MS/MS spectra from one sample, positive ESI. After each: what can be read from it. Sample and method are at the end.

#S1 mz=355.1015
145.028 : 57 <C9H5O2+>
158.100 : 44
177.055 : 106 <C10H9O3+>
205.050 : 476 <C11H9O4+>
206.056 : 240 <C11H10O4+•>
217.048 : 98 <C12H9O4+>
219.065 : 180 <C12H11O4+>
231.059 : 50
232.060 : 54
233.046 : 48
235.060 : 999 <C12H11O5+>
236.061 : 63
243.033 : 49
245.082 : 150
247.063 : 70
249.079 : 37
256.061 : 53
259.060 : 196 <C14H11O5+ (loss of C2H8O4)>
260.061 : 43
265.070 : 85 <C13H13O6+ (loss of C3H6O3)>
273.078 : 88
277.075 : 39
289.069 : 124 <C15H13O6+ (loss of CH6O3)>
301.071 : 85 <C16H13O6+ (loss of 3 H2O)>
319.083 : 218
320.085 : 45
337.093 : 112
355.105 : 67 <precursor>
Interpretation: [M+H]+ of C16H18O9; a weak lead is Biflorin, Cc1cc(=O)c2c(O)c(C3OC(CO)C(O)C(O)C3O)c(O)cc2o1 or something close to it. It comes off at 2.0 min.
Candidates for C16H18O9 [M+H]+, with the chance of each: Biflorin, Cc1cc(=O)c2c(O)c(C3OC(CO)C(O)C(O)C3O)c(O)cc2o1 37%; Isobiflorin, Cc1cc(=O)c2c(O)cc(O)c(C3OC(CO)C(O)C(O)C3O)c2o1 21%; other 42%

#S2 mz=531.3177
195.099 : 42
222.111 : 999 <C12H16NO3+ from *CCCNC(=O)CCc1ccc(O)c(O)c1>
223.113 : 142
273.029 : 50
291.171 : 41
293.187 : 732 <C19H23N3+•>
294.189 : 157
377.089 : 40
514.295 : 73
531.318 : 772 <precursor>
Interpretation: [M+H]+ of C28H42N4O6, probably Kukoamine A, O=C(CCc1ccc(O)c(O)c1)NCCCNCCCCNCCCNC(=O)CCc1ccc(O)c(O)c1. Likely class: Phenols. It comes off at 2.2 min.
Candidates for C28H42N4O6 [M+H]+, with the chance of each: Kukoamine A, O=C(CCc1ccc(O)c(O)c1)NCCCNCCCCNCCCNC(=O)CCc1ccc(O)c(O)c1 81%; Kukoamine B, NCCCN(CCCCNCCCNC(=O)CCc1ccc(O)c(O)c1)C(=O)CCc1ccc(O)c(O)c1 14%; other 5%

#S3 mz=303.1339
182.084 : 27
195.091 : 999 <C13H11N2+>
196.094 : 148
206.083 : 38
207.090 : 100 <C14H11N2+ (loss of C2H8O4)>
208.097 : 36
224.092 : 38
225.102 : 46 <C14H13N2O+ (loss of C2H6O3)>
237.100 : 27
241.097 : 74 <C14H13N2O2+ (loss of C2H6O2)>
267.113 : 40
285.123 : 535 <C16H17N2O3+ (loss of H2O)>
286.126 : 72
303.133 : 67 <precursor>
Interpretation: Tentatively Aspergillspin B, OCC(O)C(O)CC(O)c1nccc2c1[nH]c1ccccc12 (C16H18N2O4, [M+H]+). Likely class: Harmala alkaloids. It comes off at 2.3 min.
Candidates for C16H18N2O4 [M+H]+, with the chance of each: Aspergillspin B, OCC(O)C(O)CC(O)c1nccc2c1[nH]c1ccccc12 63%; other 37%

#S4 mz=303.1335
182.084 : 20
195.091 : 999 <C13H11N2+>
196.095 : 153
206.083 : 38
207.090 : 117 <C14H11N2+ (loss of C2H8O4)>
208.097 : 34
224.095 : 38
225.101 : 54 <C14H13N2O+ (loss of C2H6O3)>
267.113 : 41 <C16H15N2O2+ (loss of 2 H2O)>
285.123 : 369 <C16H17N2O3+ (loss of H2O)>
286.127 : 48
303.133 : 40 <precursor>
Interpretation: Tentatively Aspergillspin B, OCC(O)C(O)CC(O)c1nccc2c1[nH]c1ccccc12 (C16H18N2O4, [M+H]+). Likely class: Harmala alkaloids. It comes off at 2.3 min.
Candidates for C16H18N2O4 [M+H]+, with the chance of each: Aspergillspin B, OCC(O)C(O)CC(O)c1nccc2c1[nH]c1ccccc12 63%; other 37%

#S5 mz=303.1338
182.083 : 27
195.091 : 999 <C13H11N2+>
196.095 : 143
206.084 : 43
207.091 : 118 <C14H11N2+ (loss of C2H8O4)>
208.097 : 34
224.094 : 37
225.101 : 51 <C14H13N2O+ (loss of C2H6O3)>
267.113 : 36
285.123 : 336 <C16H17N2O3+ (loss of H2O)>
286.126 : 50
303.134 : 48 <precursor>
Interpretation: Tentatively Aspergillspin B, OCC(O)C(O)CC(O)c1nccc2c1[nH]c1ccccc12 (C16H18N2O4, [M+H]+). Likely class: Harmala alkaloids. It comes off at 2.4 min.
Candidates for C16H18N2O4 [M+H]+, with the chance of each: Aspergillspin B, OCC(O)C(O)CC(O)c1nccc2c1[nH]c1ccccc12 63%; other 37%

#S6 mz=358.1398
85.028 : 26
129.069 : 61 <C10H9+>
130.061 : 28
137.059 : 383 <C8H9O2+>
138.061 : 41
144.079 : 24
146.062 : 47
156.081 : 999 <C11H10N+>
157.084 : 121
163.040 : 37
164.044 : 22
168.080 : 193 <C12H10N+>
169.080 : 20
179.071 : 50
181.070 : 23
183.091 : 139 <C12H11N2+>
185.108 : 37
188.070 : 41 <C11H10NO2+>
229.097 : 303 <C13H13N2O2+>
230.096 : 23
285.123 : 94 <C16H17N2O3+ (loss of C2H3NO2)>
295.107 : 65 <C17H15N2O3+ (loss of CH5NO2)>
Interpretation: Ion formula probably C18H20N3O5+. It comes off at 2.5 min.

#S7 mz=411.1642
131.083 : 55
136.065 : 26
162.021 : 74
200.234 : 70
203.052 : 386 <C6H12NaO6+>
209.111 : 29
231.099 : 103 <C12H16NaO3+>
283.086 : 27
409.113 : 91
411.162 : 999 <precursor>
Interpretation: Ion C18H28NaO9+, likely [M+Na]+ of C18H28O9; structure open. This ion alone may not settle the call. It comes off at 2.9 min.

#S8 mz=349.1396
130.066 : 127
144.079 : 249 <C10H10N+>
159.101 : 225 <C8H15O3+>
168.081 : 147 <C12H10N+>
170.059 : 320 <C11H8NO+>
171.089 : 132
180.079 : 262 <C13H10N+>
181.081 : 113
183.092 : 140 <C12H11N2+>
184.111 : 115 <C13H14N+>
194.096 : 126 <C14H12N+>
195.095 : 187
197.071 : 164
208.075 : 535 <C14H10NO+>
210.087 : 170 <C11H14O4+•>
211.086 : 197 <C13H11N2O+>
212.105 : 232 <C14H14NO+>
226.086 : 153 <C14H12NO2+>
230.118 : 209
236.069 : 195 <C15H10NO2+>
243.076 : 146 <C13H11N2O3+>
244.080 : 139 <C10H14NO6+>
254.082 : 999 <C15H12NO3+ (loss of C2H9NO3)>
285.125 : 134
286.106 : 133 <C16H16NO4+ (loss of CH5NO2)>
311.102 : 157
329.113 : 234
331.128 : 665 <C17H19N2O5+ (loss of H2O)>
Interpretation: Ion C17H21N2O6+, likely [M+H]+ of C17H20N2O6; structure open. It comes off at 3.0 min.

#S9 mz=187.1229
115.053 : 45 <C9H7+ (loss of C3H8N2)>
117.058 : 50
128.061 : 88
129.068 : 36
130.064 : 125 <C9H8N+ (loss of C3H7N)>
141.069 : 23
142.066 : 33
143.073 : 820 <C10H9N+•>
144.079 : 163
153.068 : 33
154.065 : 178
155.072 : 287 <C11H9N+•>
156.076 : 34
157.088 : 40
158.096 : 999 <C11H12N+ (loss of CH3N)>
159.098 : 87
167.073 : 23
168.080 : 136
169.087 : 31
170.096 : 399 <C12H12N+ (loss of NH3)>
171.097 : 46
Interpretation: Tentatively Tetrahydroharman, CC1NCCc2c1[nH]c1ccccc21 (C12H14N2, [M+H]+). It comes off at 3.0 min.
Candidates for C12H14N2 [M+H]+, with the chance of each: Tetrahydroharman, CC1NCCc2c1[nH]c1ccccc21 63%; 1-methyl-2,3,4,5-tetrahydro-1H-pyrido[4,3-b]indole, CC1NCCc2[nH]c3ccccc3c21 6%; other 31%

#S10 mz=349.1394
130.064 : 104 <C9H8N+>
144.080 : 185 <C10H10N+>
156.081 : 119 <C11H10N+>
168.080 : 133 <C12H10N+>
169.076 : 181 <C11H9N2+>
170.059 : 216 <C11H8NO+>
171.093 : 107
180.080 : 316 <C13H10N+>
184.114 : 129
188.072 : 145
194.096 : 143 <C14H12N+>
196.074 : 116 <C13H10NO+>
197.074 : 120
208.075 : 722 <C14H10NO+>
209.078 : 116
212.070 : 163 <C13H10NO2+>
212.108 : 236
215.081 : 100 <C12H11N2O2+>
225.100 : 111 <C14H13N2O+>
230.116 : 119 <C14H16NO2+>
236.070 : 249 <C15H10NO2+>
243.076 : 127 <C13H11N2O3+>
244.083 : 148 <C13H12N2O3+•>
254.080 : 999 <C15H12NO3+ (loss of C2H9NO3)>
255.085 : 159
285.124 : 158
286.108 : 159 <C16H16NO4+ (loss of CH5NO2)>
331.128 : 578 <C17H19N2O5+ (loss of H2O)>
Interpretation: Ion C17H21N2O6+, likely [M+H]+ of C17H20N2O6; structure open. It comes off at 3.0 min.

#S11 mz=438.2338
71.049 : 27
97.100 : 25
117.054 : 40 <C5H9O3+>
125.097 : 57 <C8H13O+>
134.080 : 999 <C5H12NO3+>
135.085 : 52
137.059 : 24
158.097 : 37
170.099 : 21
187.121 : 37
212.164 : 130 <C12H22NO2+>
229.107 : 27
230.175 : 51 <C12H24NO3+>
238.140 : 20
258.170 : 358 <C13H24NO4+>
259.179 : 51
276.179 : 699 <C13H26NO5+>
277.183 : 75
436.195 : 20
Interpretation: Ion formula probably C19H36NO10+. Likely class: Fatty Acyls. It comes off at 3.1 min.

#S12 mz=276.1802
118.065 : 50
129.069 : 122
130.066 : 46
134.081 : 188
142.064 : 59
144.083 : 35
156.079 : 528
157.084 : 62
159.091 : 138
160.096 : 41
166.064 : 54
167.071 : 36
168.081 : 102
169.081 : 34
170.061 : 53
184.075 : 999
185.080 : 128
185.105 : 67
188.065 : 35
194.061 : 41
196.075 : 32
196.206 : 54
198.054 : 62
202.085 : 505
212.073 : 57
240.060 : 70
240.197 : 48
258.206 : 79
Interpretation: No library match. No formula scored well. Low-mass fragments fit 134.081 C5H12NO3+. It comes off at 3.1 min.

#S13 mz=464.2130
85.027 : 237 <C4H5O2+>
86.099 : 56
105.034 : 68
109.025 : 66
127.039 : 183 <C6H7O3+>
131.047 : 149
145.050 : 298 <C6H9O4+>
147.043 : 999 <C9H7O2+>
148.051 : 120 <C9H8O2+•>
163.057 : 80
173.126 : 92
177.055 : 94
202.121 : 142 <C13H16NO+>
207.088 : 100
219.147 : 336
249.150 : 74
267.121 : 53 <C14H19O5+>
282.115 : 149 <C10H20NO8+>
301.101 : 87
302.104 : 73
429.178 : 59
429.222 : 126
430.235 : 61
446.140 : 121
447.179 : 94
461.201 : 79
Interpretation: Ion C20H34NO11+, likely [M+NH4]+ of C20H30O11; structure open. Likely class: Organooxygen compounds. This scan alone may not settle the call. It comes off at 3.3 min.
Candidates for C20H30O11 [M+NH4]+, with the chance of each: OCC1OC(OCC2OC(OCCc3ccccc3)C(O)C(O)C2O)C(O)C(O)C1O 12%; Phenethyl sophoroside, OCC1OC(OC2C(OCCc3ccccc3)OC(CO)C(O)C2O)C(O)C(O)C1O 6%; other 82%

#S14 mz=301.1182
167.061 : 132
168.064 : 38
169.075 : 70 <C11H9N2+>
185.070 : 470 <C11H9N2O+>
186.071 : 41
193.075 : 62 <C13H9N2+>
195.093 : 43
207.088 : 46
208.097 : 29
211.086 : 623 <C13H11N2O+ (loss of C3H6O3)>
212.088 : 82
213.064 : 84 <C12H9N2O2+ (loss of C4H8O2)>
219.091 : 44 <C15H11N2+ (loss of CH6O4)>
222.080 : 99
223.084 : 75 <C14H11N2O+ (loss of C2H6O3)>
235.086 : 122 <C15H11N2O+ (loss of CH6O3)>
236.092 : 55
237.100 : 75 <C15H13N2O+ (loss of CH2O2 + H2O)>
239.081 : 328 <C14H11N2O2+ (loss of C2H6O2)>
240.083 : 52
247.085 : 189 <C16H11N2O+ (loss of 3 H2O)>
253.093 : 36
265.097 : 136 <C16H13N2O2+ (loss of 2 H2O)>
283.062 : 30
283.106 : 999 <C16H15N2O3+ (loss of H2O)>
284.111 : 121
285.120 : 56
301.119 : 55 <precursor>
Interpretation: Tentatively 3,4,5-trihydroxy-1-(9H-pyrido[3,4-b]indol-1-yl)pentan-1-one, O=C(CC(O)C(O)CO)c1nccc2c1[nH]c1ccccc12 (C16H16N2O4, [M+H]+). Likely class: Harmala alkaloids. It comes off at 3.3 min.
Candidates for C16H16N2O4 [M+H]+, with the chance of each: 3,4,5-trihydroxy-1-(9H-pyrido[3,4-b]indol-1-yl)pentan-1-one, O=C(CC(O)C(O)CO)c1nccc2c1[nH]c1ccccc12 53%; other 47%

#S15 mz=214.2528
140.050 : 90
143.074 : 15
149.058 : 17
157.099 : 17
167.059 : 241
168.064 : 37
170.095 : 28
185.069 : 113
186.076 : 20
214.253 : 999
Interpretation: Composition C14H32N+; not identified further. It comes off at 3.4 min.

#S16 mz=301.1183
140.048 : 31
145.049 : 32
167.059 : 163 <C11H7N2+>
168.063 : 45
169.074 : 77
185.070 : 439 <C11H9N2O+>
186.074 : 56
193.075 : 42 <C13H9N2+>
202.108 : 35
207.090 : 60 <C14H11N2+ (loss of C2H6O4)>
208.096 : 44 <C11H14NO3+ (loss of C5H3NO)>
211.086 : 702 <C13H11N2O+ (loss of C3H6O3)>
212.089 : 89
213.067 : 66
219.090 : 48 <C15H11N2+ (loss of CH6O4)>
222.078 : 95
223.086 : 88 <C14H11N2O+ (loss of C2H6O3)>
235.087 : 136 <C15H11N2O+ (loss of CH6O3)>
236.091 : 100 <C12H14NO4+ (loss of C4H3N)>
237.101 : 69 <C15H13N2O+ (loss of CH2O2 + H2O)>
239.081 : 330 <C14H11N2O2+ (loss of C2H6O2)>
240.084 : 55
247.085 : 228 <C16H11N2O+ (loss of 3 H2O)>
265.096 : 172 <C16H13N2O2+ (loss of 2 H2O)>
283.107 : 999 <C16H15N2O3+ (loss of H2O)>
284.109 : 124
285.122 : 32
301.118 : 40 <precursor>
Interpretation: Tentatively 3,4,5-trihydroxy-1-(9H-pyrido[3,4-b]indol-1-yl)pentan-1-one, O=C(CC(O)C(O)CO)c1nccc2c1[nH]c1ccccc12 (C16H16N2O4, [M+H]+). Likely class: Harmala alkaloids. It comes off at 3.4 min.
Candidates for C16H16N2O4 [M+H]+, with the chance of each: 3,4,5-trihydroxy-1-(9H-pyrido[3,4-b]indol-1-yl)pentan-1-one, O=C(CC(O)C(O)CO)c1nccc2c1[nH]c1ccccc12 53%; other 47%

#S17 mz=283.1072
120.079 : 115
124.039 : 44 <C6H6NO2+>
150.054 : 137 <C8H8NO2+>
160.075 : 95 <C10H10NO+>
167.058 : 64 <C8H9NO3+•>
182.084 : 62 <C12H10N2+•>
185.069 : 110
193.074 : 58
195.090 : 98 <C13H11N2+ (loss of C3H4O3)>
197.073 : 59
206.084 : 48 <C14H10N2+•>
208.099 : 152 <C14H12N2+•>
209.106 : 63 <C14H13N2+ (loss of C2H2O3)>
211.087 : 152
219.091 : 42 <C15H11N2+ (loss of CH2O2 + H2O)>
220.072 : 43
221.106 : 68 <C15H13N2+ (loss of CH2O3)>
222.078 : 68 <C14H10N2O+•>
223.085 : 87 <C14H11N2O+ (loss of C2H4O2)>
225.101 : 51 <C14H13N2O+ (loss of C2H2O2)>
235.084 : 62 <C15H11N2O+ (loss of CH4O2)>
237.101 : 48 <C15H13N2O+ (loss of CH2O2)>
239.086 : 44
239.110 : 44
265.095 : 51 <C16H13N2O2+ (loss of H2O)>
267.113 : 122
268.086 : 45
283.108 : 999 <precursor>
Interpretation: Ion C16H15N2O3+, likely [M+H]+ of C16H14N2O3; structure open. It comes off at 3.4 min.
Candidates for C16H14N2O3 [M+H]+, with the chance of each: COC1=CC(=O)c2c(ncc3c4c([nH]c23)CCCC4)C1=O 8%; 2-(4-methoxy-1-phenylindazol-5-yl)acetic acid, COc1c(CC(=O)O)ccc2c1cnn2-c1ccccc1 4%; other 88%

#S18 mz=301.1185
123.116 : 48
143.095 : 91
145.047 : 64
167.060 : 147 <C11H7N2+>
169.078 : 59
185.070 : 452 <C11H9N2O+>
186.074 : 77
193.074 : 47 <C13H9N2+>
202.105 : 117
207.089 : 46
208.098 : 48
211.086 : 652 <C13H11N2O+ (loss of C3H6O3)>
212.091 : 104
213.065 : 93 <C12H9N2O2+ (loss of C4H8O2)>
219.091 : 71 <C15H11N2+ (loss of CH6O4)>
222.079 : 145 <C14H10N2O+•>
223.084 : 78 <C14H11N2O+ (loss of C2H6O3)>
235.086 : 225 <C15H11N2O+ (loss of CH6O3)>
236.092 : 91
237.100 : 57 <C15H13N2O+ (loss of CH2O2 + H2O)>
239.079 : 369 <C14H11N2O2+ (loss of C2H6O2)>
245.150 : 47
247.086 : 136 <C16H11N2O+ (loss of 3 H2O)>
265.097 : 201 <C16H13N2O2+ (loss of 2 H2O)>
283.108 : 999 <C16H15N2O3+ (loss of H2O)>
284.110 : 170
285.122 : 70
301.120 : 58 <precursor>
Interpretation: Tentatively 3,4,5-trihydroxy-1-(9H-pyrido[3,4-b]indol-1-yl)pentan-1-one, O=C(CC(O)C(O)CO)c1nccc2c1[nH]c1ccccc12 (C16H16N2O4, [M+H]+). Likely class: Harmala alkaloids. It comes off at 3.4 min.
Candidates for C16H16N2O4 [M+H]+, with the chance of each: 3,4,5-trihydroxy-1-(9H-pyrido[3,4-b]indol-1-yl)pentan-1-one, O=C(CC(O)C(O)CO)c1nccc2c1[nH]c1ccccc12 52%; other 48%

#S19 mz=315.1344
86.094 : 60
129.068 : 81 <C10H9+>
144.080 : 233 <C10H10N+>
149.059 : 56 <C9H9O2+>
156.080 : 999 <C11H10N+>
157.082 : 169
157.133 : 120
167.059 : 117 <C11H7N2+>
168.079 : 207 <C12H10N+>
169.082 : 81
185.071 : 286 <C11H9N2O+>
186.073 : 62
193.076 : 58 <C13H9N2+>
211.086 : 461 <C13H11N2O+>
212.091 : 65
213.064 : 52
222.079 : 69
223.085 : 57 <C14H11N2O+ (loss of C3H8O3)>
225.102 : 46 <C14H13N2O+ (loss of C3H6O3)>
235.089 : 130
239.082 : 146
247.086 : 135 <C16H11N2O+ (loss of CH8O3)>
265.097 : 84 <C16H13N2O2+ (loss of CH6O2)>
283.108 : 644 <C16H15N2O3+ (loss of CH4O)>
284.112 : 125
285.125 : 144
297.125 : 70
299.140 : 55
Interpretation: Ion C17H19N2O4+, likely [M+H]+ of C17H18N2O4; structure open. This scan alone may not settle the call. It comes off at 3.4 min.
Candidates for C17H18N2O4 [M+H]+, with the chance of each: COC(CC(=O)c1nccc2c1[nH]c1ccccc12)C(O)CO (in silico) 13%; other 87%

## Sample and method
Source given for the study: food metagenome
Instrument: maXis
Method: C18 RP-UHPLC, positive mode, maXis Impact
Extract: ethanol
Study: GFOP - Food - Plate8 normalLQ
Accession: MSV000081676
